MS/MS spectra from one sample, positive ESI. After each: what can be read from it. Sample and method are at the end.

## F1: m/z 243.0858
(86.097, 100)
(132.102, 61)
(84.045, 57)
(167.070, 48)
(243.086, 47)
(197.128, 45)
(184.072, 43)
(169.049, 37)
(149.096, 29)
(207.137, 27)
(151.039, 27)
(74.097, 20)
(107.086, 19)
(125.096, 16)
Small ions: 151.039 C8H7O3+, 125.096 C8H13O+, 107.086 C8H11+, 84.045 C4H6NO+. Possible markers: 84.045 (glutamate or glutamine fragment). Observed at 140 s.

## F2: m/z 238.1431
(112.076, 100) [C6H10NO+]
(222.146, 17)
(105.034, 14) [C7H5O+]
(89.060, 12)
(123.080, 12) [C8H11O+]
(180.102, 10) [C10H14NO2+]
(109.065, 8) [C7H9O+]
(81.070, 8) [C6H9+]
(71.086, 7) [C5H11+]
(87.045, 7) [C4H7O2+]
(96.939, 7)
Best ion formula, uncertain: C13H20NO3+. Confidence 0.86. Observed at 211 s.

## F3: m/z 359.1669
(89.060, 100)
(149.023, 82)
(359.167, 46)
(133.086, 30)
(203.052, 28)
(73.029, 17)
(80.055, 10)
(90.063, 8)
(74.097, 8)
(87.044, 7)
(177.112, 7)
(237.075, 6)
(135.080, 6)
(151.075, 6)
Small ions: 149.023 C8H5O3+, 135.080 C9H11O+, 133.086 C6H13O3+, 89.060 C4H9O2+, 87.044 C4H7O2+. Possible markers: 149.023 (phthalate), 133.086 (polyethylene glycol unit), 89.060 (polyethylene glycol unit). Candidate ion formulas, none certain: C15H28NaO8+, score 0.19. Observed at 172 s.

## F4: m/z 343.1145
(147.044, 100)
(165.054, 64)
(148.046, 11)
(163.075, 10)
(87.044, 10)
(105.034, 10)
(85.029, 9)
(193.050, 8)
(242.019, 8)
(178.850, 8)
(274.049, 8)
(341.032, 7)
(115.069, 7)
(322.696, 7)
Candidate ion formulas, none certain: C12H24O9P+, score 0.56; C17H20NaO6+, score 0.40. If right, neutral C12H23O9P, [M+H]+. If C12H24O9P+: fragment formulas: 193.050 C10H9O4+, 165.054 C9H9O3+, 163.075 C10H11O2+, 147.044 C9H7O2+, 105.034 C7H5O+, 87.044 C4H7O2+, 85.029 C4H5O2+. Observed at 122 s.

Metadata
Organism: Homo sapiens
MS platform: Q Exactive
Study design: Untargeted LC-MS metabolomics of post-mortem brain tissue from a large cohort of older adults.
Material: brain tissue
Project: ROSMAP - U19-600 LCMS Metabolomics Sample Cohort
